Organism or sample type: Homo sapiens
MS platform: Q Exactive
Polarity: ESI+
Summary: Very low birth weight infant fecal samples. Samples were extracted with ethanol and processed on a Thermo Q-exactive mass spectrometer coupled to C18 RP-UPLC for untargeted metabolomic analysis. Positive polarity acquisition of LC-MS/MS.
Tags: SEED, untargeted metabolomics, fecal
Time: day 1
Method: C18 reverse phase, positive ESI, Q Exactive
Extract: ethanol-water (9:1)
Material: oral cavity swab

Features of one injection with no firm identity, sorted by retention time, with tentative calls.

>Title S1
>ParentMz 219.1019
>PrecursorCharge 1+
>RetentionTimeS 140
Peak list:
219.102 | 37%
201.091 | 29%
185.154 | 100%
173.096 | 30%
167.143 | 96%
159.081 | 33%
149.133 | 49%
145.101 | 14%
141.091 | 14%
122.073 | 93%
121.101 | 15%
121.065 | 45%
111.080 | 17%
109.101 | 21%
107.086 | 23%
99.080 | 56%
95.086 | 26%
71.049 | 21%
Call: Ion formula C13H15O3+; adduct and structure open. Confidence 0.94.
Peak assignments: m/z 219.102 C13H15O3+ precursor | m/z 201.091 C13H13O2+ loss of H2O | m/z 173.096 C12H13O+ loss of CH2O2 | m/z 159.081 C11H11O+ loss of C2H4O2 | m/z 145.101 C11H13+ loss of C2H2O3 | m/z 122.073 C8H10O+• | m/z 121.065 C8H9O+ loss of C5H6O2 | m/z 111.080 C7H11O+ | m/z 107.086 C8H11+ | m/z 99.080 C6H11O+ | m/z 95.086 C7H11+ | m/z 71.049 C4H7O+

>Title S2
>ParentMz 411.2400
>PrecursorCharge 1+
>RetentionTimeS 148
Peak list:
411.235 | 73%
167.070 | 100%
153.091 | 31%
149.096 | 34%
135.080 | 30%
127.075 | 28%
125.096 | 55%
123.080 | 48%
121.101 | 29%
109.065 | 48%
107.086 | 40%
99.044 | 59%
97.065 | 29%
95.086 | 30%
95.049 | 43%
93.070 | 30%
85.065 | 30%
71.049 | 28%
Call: Tentative formulas, best first: C22H35O7+, score 0.20. By mass alone: 107.086 C8H11+, 95.086 C7H11+, 93.070 C7H9+, 71.049 C4H7O+.

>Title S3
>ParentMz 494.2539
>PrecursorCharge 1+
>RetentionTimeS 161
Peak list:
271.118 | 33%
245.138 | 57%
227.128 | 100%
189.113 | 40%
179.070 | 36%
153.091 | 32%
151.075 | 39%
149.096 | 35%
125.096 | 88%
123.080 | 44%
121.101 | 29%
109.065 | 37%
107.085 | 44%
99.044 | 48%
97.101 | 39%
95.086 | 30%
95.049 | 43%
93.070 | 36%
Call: Tentative composition C26H40NO6S+. A better scan would help confirm this. Confidence 0.65.
Peak assignments: m/z 271.118 C13H19O6+ | m/z 245.138 C12H21O5+ | m/z 227.128 C12H19O4+ | m/z 189.113 C9H17O4+ | m/z 179.070 C10H11O3+ | m/z 153.091 C9H13O2+ | m/z 151.075 C9H11O2+ | m/z 109.065 C7H9O+ | m/z 107.085 C8H11+ | m/z 99.044 C5H7O2+ | m/z 97.101 C7H13+ | m/z 95.086 C7H11+ | m/z 95.049 C6H7O+ | m/z 93.070 C7H9+

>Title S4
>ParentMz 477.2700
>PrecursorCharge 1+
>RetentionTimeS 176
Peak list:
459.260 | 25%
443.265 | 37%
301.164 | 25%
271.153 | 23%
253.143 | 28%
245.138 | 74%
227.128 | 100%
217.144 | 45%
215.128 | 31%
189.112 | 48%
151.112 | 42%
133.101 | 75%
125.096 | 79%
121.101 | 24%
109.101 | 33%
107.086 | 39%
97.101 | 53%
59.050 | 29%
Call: Tentative composition C23H41O10+. This ion alone may not settle the call. Confidence 0.69.
Peak assignments: m/z 459.260 C23H39O9+ loss of H2O | m/z 301.164 C15H25O6+ | m/z 271.153 C14H23O5+ | m/z 253.143 C14H21O4+ | m/z 245.138 C12H21O5+ | m/z 227.128 C12H19O4+ | m/z 217.144 C11H21O4+ | m/z 215.128 C11H19O4+ | m/z 189.112 C9H17O4+ | m/z 151.112 C10H15O+ | m/z 109.101 C8H13+ | m/z 107.086 C8H11+ | m/z 97.101 C7H13+ | m/z 59.050 C3H7O+

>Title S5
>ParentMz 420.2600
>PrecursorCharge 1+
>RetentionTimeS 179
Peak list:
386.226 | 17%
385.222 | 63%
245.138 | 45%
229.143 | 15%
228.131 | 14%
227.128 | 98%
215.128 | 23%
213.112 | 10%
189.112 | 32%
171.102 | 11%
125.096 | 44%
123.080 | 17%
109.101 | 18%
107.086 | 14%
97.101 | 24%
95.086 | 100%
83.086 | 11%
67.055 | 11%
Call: Tentative composition C20H38NO8+.
Peak assignments: m/z 385.222 C20H33O7+ loss of H2O + NH3 | m/z 245.138 C12H21O5+ | m/z 229.143 C12H21O4+ | m/z 227.128 C12H19O4+ | m/z 215.128 C11H19O4+ | m/z 213.112 C11H17O4+ | m/z 189.112 C9H17O4+ | m/z 171.102 C9H15O3+ | m/z 109.101 C8H13+ | m/z 107.086 C8H11+ | m/z 97.101 C7H13+ | m/z 95.086 C7H11+ | m/z 83.086 C6H11+ | m/z 67.055 C5H7+

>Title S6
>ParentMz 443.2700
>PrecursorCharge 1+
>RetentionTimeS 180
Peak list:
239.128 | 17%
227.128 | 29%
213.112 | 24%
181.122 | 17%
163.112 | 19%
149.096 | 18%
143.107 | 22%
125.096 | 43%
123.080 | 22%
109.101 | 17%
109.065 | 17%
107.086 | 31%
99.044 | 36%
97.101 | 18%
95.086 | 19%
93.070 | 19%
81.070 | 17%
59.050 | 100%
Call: By mass alone: 109.101 C8H13+, 107.086 C8H11+, 97.101 C7H13+, 95.086 C7H11+, 93.070 C7H9+, 81.070 C6H9+, 59.050 C3H7O+.

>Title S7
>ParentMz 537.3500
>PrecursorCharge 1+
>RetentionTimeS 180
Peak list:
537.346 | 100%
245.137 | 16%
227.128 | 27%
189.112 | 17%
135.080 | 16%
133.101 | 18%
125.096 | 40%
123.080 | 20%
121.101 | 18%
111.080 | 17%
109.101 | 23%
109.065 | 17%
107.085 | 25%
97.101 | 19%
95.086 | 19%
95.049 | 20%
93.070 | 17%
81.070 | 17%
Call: By mass alone: 109.101 C8H13+, 107.085 C8H11+, 97.101 C7H13+, 95.086 C7H11+, 93.070 C7H9+, 81.070 C6H9+.

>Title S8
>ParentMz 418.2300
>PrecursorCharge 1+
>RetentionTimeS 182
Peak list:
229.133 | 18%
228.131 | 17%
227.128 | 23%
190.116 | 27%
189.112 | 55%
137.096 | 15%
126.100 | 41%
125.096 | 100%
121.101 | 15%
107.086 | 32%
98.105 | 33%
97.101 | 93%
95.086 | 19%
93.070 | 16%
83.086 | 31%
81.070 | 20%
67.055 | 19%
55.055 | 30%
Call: By mass alone: 107.086 C8H11+, 97.101 C7H13+, 95.086 C7H11+, 93.070 C7H9+, 83.086 C6H11+, 81.070 C6H9+, 67.055 C5H7+, 55.055 C4H7+.

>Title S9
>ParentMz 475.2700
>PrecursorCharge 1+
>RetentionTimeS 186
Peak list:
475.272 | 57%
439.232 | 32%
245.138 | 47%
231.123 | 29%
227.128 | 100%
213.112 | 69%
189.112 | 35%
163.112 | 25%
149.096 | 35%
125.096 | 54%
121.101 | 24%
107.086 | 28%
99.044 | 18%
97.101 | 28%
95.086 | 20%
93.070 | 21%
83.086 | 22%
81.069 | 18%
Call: Tentative formulas, best first: C27H39O7+, score 0.42. By mass alone: 107.086 C8H11+, 97.101 C7H13+, 95.086 C7H11+, 93.070 C7H9+, 83.086 C6H11+, 81.069 C6H9+.

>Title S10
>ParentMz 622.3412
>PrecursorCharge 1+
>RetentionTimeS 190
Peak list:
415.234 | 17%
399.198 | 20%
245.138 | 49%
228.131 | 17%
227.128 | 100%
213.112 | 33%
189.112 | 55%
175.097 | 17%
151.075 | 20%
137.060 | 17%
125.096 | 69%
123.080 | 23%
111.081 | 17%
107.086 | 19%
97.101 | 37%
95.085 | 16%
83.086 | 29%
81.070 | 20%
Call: By mass alone: 107.086 C8H11+, 97.101 C7H13+, 95.085 C7H11+, 83.086 C6H11+, 81.070 C6H9+.

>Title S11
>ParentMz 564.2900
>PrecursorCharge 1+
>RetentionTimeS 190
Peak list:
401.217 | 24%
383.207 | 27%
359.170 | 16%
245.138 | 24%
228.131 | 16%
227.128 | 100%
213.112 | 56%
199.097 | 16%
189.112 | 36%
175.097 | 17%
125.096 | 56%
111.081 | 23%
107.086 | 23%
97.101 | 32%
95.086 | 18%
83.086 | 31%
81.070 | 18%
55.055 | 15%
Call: By mass alone: 107.086 C8H11+, 97.101 C7H13+, 95.086 C7H11+, 83.086 C6H11+, 81.070 C6H9+, 55.055 C4H7+.

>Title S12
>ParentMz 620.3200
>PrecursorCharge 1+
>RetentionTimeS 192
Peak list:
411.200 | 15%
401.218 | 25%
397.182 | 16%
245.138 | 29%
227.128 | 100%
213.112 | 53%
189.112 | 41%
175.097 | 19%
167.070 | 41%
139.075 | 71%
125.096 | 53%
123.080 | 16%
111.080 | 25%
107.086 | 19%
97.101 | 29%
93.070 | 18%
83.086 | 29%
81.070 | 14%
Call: Tentative formulas, best first: C29H51NO11P+, score 0.23; C36H46NO8+, score 0.14. By mass alone: 107.086 C8H11+, 97.101 C7H13+, 93.070 C7H9+, 83.086 C6H11+, 81.070 C6H9+.

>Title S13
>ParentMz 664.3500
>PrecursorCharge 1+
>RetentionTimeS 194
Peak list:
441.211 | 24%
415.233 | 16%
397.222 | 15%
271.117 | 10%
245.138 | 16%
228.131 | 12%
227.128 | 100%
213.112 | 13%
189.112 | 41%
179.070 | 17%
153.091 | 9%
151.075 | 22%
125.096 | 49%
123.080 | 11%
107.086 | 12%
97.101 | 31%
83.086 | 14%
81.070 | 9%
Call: Tentative composition C31H54NO14+. Confidence 0.59.
Peak assignments: m/z 441.211 C22H33O9+ | m/z 415.233 C21H35O8+ | m/z 397.222 C21H33O7+ | m/z 271.117 C13H19O6+ | m/z 245.138 C12H21O5+ | m/z 227.128 C12H19O4+ | m/z 213.112 C11H17O4+ | m/z 189.112 C9H17O4+ | m/z 179.070 C10H11O3+ | m/z 153.091 C9H13O2+ | m/z 151.075 C9H11O2+ | m/z 107.086 C8H11+ | m/z 97.101 C7H13+ | m/z 83.086 C6H11+ | m/z 81.070 C6H9+

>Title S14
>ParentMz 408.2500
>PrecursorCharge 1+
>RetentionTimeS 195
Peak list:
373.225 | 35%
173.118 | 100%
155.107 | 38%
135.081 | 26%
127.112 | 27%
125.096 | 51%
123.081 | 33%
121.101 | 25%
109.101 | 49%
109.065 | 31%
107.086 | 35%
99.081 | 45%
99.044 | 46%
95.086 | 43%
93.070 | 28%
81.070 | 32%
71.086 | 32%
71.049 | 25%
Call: Tentative formulas, best first: C19H39NO6P+, score 0.08. By mass alone: 173.118 C9H17O3+, 109.101 C8H13+, 107.086 C8H11+, 95.086 C7H11+, 93.070 C7H9+, 81.070 C6H9+, 71.086 C5H11+, 71.049 C4H7O+.

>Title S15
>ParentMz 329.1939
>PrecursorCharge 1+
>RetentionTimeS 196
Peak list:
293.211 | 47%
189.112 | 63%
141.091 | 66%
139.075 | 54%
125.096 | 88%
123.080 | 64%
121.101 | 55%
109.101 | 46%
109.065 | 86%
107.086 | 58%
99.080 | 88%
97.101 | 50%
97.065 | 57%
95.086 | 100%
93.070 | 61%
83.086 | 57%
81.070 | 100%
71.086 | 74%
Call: Tentative composition C17H29O6+. A better scan would help confirm this. Confidence 0.69.
Peak assignments: m/z 189.112 C9H17O4+ | m/z 141.091 C8H13O2+ | m/z 139.075 C8H11O2+ | m/z 109.101 C8H13+ | m/z 109.065 C7H9O+ | m/z 107.086 C8H11+ | m/z 99.080 C6H11O+ | m/z 97.101 C7H13+ | m/z 97.065 C6H9O+ | m/z 95.086 C7H11+ | m/z 93.070 C7H9+ | m/z 83.086 C6H11+ | m/z 81.070 C6H9+ | m/z 71.086 C5H11+

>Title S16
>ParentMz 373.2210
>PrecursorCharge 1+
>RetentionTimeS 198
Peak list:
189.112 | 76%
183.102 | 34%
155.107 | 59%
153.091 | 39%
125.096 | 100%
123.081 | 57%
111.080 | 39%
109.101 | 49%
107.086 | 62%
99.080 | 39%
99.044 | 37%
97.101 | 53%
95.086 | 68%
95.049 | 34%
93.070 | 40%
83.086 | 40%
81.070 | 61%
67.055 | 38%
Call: C19H33O7+; most likely C19H32O7 as [M+H]+. No structure assigned. A better scan would help confirm this. Confidence 0.77.
Peak assignments: m/z 189.112 C9H17O4+ | m/z 183.102 C10H15O3+ | m/z 155.107 C9H15O2+ | m/z 153.091 C9H13O2+ | m/z 111.080 C7H11O+ | m/z 109.101 C8H13+ | m/z 107.086 C8H11+ | m/z 99.080 C6H11O+ | m/z 99.044 C5H7O2+ | m/z 97.101 C7H13+ | m/z 95.086 C7H11+ | m/z 95.049 C6H7O+ | m/z 93.070 C7H9+ | m/z 83.086 C6H11+ | m/z 81.070 C6H9+ | m/z 67.055 C5H7+

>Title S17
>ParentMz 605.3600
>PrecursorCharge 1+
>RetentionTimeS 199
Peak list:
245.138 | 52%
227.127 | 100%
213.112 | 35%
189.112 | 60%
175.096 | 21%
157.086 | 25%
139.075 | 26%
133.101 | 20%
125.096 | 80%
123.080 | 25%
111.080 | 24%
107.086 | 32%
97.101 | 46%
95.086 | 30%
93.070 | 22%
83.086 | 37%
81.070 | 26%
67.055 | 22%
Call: Tentative composition C29H53N2O11+. This ion alone may not settle the call. Confidence 0.55.
Peak assignments: m/z 245.138 C12H21O5+ | m/z 227.127 C12H19O4+ | m/z 213.112 C11H17O4+ | m/z 189.112 C9H17O4+ | m/z 175.096 C8H15O4+ | m/z 157.086 C8H13O3+ | m/z 139.075 C8H11O2+ | m/z 111.080 C7H11O+ | m/z 107.086 C8H11+ | m/z 97.101 C7H13+ | m/z 95.086 C7H11+ | m/z 93.070 C7H9+ | m/z 83.086 C6H11+ | m/z 81.070 C6H9+ | m/z 67.055 C5H7+

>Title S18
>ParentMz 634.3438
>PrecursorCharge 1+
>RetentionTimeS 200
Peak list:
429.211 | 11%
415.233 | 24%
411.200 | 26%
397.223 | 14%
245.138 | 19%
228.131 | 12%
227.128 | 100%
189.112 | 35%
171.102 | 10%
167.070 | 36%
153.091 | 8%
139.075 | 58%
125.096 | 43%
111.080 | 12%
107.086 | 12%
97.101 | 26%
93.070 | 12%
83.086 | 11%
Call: Tentative composition C30H52NO13+. Confidence 0.69.
Peak assignments: m/z 429.211 C21H33O9+ | m/z 415.233 C21H35O8+ | m/z 411.200 C21H31O8+ | m/z 397.223 C21H33O7+ | m/z 245.138 C12H21O5+ | m/z 227.128 C12H19O4+ | m/z 189.112 C9H17O4+ | m/z 171.102 C9H15O3+ | m/z 167.070 C9H11O3+ | m/z 153.091 C9H13O2+ | m/z 139.075 C8H11O2+ | m/z 111.080 C7H11O+ | m/z 107.086 C8H11+ | m/z 97.101 C7H13+ | m/z 93.070 C7H9+ | m/z 83.086 C6H11+

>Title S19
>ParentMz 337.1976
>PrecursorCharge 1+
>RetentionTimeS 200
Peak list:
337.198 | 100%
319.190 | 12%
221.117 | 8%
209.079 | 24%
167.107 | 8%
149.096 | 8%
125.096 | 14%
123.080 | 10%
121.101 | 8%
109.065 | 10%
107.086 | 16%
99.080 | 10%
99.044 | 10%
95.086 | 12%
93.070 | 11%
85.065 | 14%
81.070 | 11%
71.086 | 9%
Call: Tentative composition C17H30NaO5+. This ion alone may not settle the call. Confidence 0.89.
Peak assignments: m/z 337.198 C17H30NaO5+ precursor | m/z 209.079 C9H14NaO4+ | m/z 167.107 C10H15O2+ | m/z 109.065 C7H9O+ | m/z 107.086 C8H11+ | m/z 99.080 C6H11O+ | m/z 99.044 C5H7O2+ | m/z 95.086 C7H11+ | m/z 93.070 C7H9+ | m/z 85.065 C5H9O+ | m/z 81.070 C6H9+ | m/z 71.086 C5H11+

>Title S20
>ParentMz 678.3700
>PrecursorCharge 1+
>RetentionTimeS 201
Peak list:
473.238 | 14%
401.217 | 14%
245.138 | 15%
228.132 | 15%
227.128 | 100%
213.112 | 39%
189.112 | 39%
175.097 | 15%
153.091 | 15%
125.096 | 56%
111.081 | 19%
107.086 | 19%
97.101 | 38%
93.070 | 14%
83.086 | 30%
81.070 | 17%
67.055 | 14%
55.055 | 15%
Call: Tentative formulas, best first: C32H56NO14+, score 0.53. If right, neutral C32H52O14, [M+NH4]+. If C32H56NO14+: fragments: 473.238 C23H37O10+, 401.217 C20H33O8+, 245.138 C12H21O5+, 227.128 C12H19O4+, 213.112 C11H17O4+, 189.112 C9H17O4+, 175.097 C8H15O4+, 153.091 C9H13O2+, 111.081 C7H11O+, 107.086 C8H11+, 97.101 C7H13+, 93.070 C7H9+, 83.086 C6H11+, 81.070 C6H9+, 67.055 C5H7+, 55.055 C4H7+.

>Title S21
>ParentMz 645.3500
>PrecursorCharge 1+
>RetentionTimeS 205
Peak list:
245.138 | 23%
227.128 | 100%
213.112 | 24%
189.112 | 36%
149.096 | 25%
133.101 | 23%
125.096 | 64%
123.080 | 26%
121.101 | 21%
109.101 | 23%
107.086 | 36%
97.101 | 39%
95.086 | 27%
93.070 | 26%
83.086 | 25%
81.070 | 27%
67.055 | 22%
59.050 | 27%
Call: Tentative formulas, best first: C32H53O13+, score 0.18. By mass alone: 109.101 C8H13+, 107.086 C8H11+, 97.101 C7H13+, 95.086 C7H11+, 93.070 C7H9+, 83.086 C6H11+, 81.070 C6H9+, 67.055 C5H7+, 59.050 C3H7O+.

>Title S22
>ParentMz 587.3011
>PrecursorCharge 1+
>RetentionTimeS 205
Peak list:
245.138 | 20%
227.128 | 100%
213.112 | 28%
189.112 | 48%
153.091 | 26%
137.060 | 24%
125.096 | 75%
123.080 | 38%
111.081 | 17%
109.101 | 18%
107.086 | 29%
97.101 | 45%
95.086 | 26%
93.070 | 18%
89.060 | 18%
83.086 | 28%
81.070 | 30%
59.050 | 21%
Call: By mass alone: 109.101 C8H13+, 107.086 C8H11+, 97.101 C7H13+, 95.086 C7H11+, 93.070 C7H9+, 89.060 C4H9O2+, 83.086 C6H11+, 81.070 C6H9+, 59.050 C3H7O+. Often a marker: 89.060 (polyethylene glycol unit); isomers are possible.

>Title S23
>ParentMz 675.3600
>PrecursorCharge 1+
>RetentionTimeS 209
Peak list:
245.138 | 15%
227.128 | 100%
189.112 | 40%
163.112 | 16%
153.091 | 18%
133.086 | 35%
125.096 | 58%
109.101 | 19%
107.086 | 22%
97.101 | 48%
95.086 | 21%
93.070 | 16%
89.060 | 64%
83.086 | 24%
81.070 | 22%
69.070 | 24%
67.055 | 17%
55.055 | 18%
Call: Tentative composition C33H55O14+. A better scan would help confirm this. Confidence 0.89.
Peak assignments: m/z 245.138 C12H21O5+ | m/z 227.128 C12H19O4+ | m/z 189.112 C9H17O4+ | m/z 163.112 C11H15O+ | m/z 153.091 C9H13O2+ | m/z 109.101 C8H13+ | m/z 107.086 C8H11+ | m/z 97.101 C7H13+ | m/z 95.086 C7H11+ | m/z 93.070 C7H9+ | m/z 89.060 C4H9O2+ | m/z 83.086 C6H11+ | m/z 81.070 C6H9+ | m/z 69.070 C5H9+ | m/z 67.055 C5H7+ | m/z 55.055 C4H7+

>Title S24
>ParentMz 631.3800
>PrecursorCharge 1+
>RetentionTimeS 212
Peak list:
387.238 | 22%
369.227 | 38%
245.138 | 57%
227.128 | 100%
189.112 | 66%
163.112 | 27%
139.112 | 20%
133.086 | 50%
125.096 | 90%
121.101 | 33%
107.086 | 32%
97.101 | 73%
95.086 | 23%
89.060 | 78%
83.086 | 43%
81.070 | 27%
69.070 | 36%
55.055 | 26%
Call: Tentative formulas, best first: C31H55N2O11+, score 0.08. By mass alone: 107.086 C8H11+, 97.101 C7H13+, 95.086 C7H11+, 89.060 C4H9O2+, 83.086 C6H11+, 81.070 C6H9+, 69.070 C5H9+, 55.055 C4H7+. Often a marker: 89.060 (polyethylene glycol unit); isomers are possible.

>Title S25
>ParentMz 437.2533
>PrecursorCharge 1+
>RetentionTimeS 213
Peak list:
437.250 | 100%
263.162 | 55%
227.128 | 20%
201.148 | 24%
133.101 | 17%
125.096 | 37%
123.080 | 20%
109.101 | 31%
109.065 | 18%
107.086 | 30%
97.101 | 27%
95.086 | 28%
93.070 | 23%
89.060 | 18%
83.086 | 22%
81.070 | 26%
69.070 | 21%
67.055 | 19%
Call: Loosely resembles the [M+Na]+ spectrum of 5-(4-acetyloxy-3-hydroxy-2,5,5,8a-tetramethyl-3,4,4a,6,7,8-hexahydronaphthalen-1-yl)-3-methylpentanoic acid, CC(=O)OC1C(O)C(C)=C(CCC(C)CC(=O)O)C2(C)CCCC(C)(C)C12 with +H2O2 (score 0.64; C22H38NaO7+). By mass alone: 109.101 C8H13+, 107.086 C8H11+, 97.101 C7H13+, 95.086 C7H11+, 93.070 C7H9+, 89.060 C4H9O2+, 83.086 C6H11+, 81.070 C6H9+, 69.070 C5H9+, 67.055 C5H7+. Often a marker: 89.060 (polyethylene glycol unit); isomers are possible.
